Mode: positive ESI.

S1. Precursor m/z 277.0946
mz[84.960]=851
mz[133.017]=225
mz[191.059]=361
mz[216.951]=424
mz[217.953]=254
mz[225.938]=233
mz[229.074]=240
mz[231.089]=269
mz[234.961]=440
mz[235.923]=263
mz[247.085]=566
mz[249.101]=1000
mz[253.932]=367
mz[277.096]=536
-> Unknown. Retention time: 34 s.

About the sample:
Source given for the study: environmental samples
MS platform: Q Exactive
Preparation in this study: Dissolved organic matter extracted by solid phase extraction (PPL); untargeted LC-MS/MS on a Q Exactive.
Extract: solid phase extraction PPL
Setting: coral reef incubation experiment
Material: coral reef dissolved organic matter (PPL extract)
Title: Coral reef DOM - REACTOME Hawaii 2017
MassIVE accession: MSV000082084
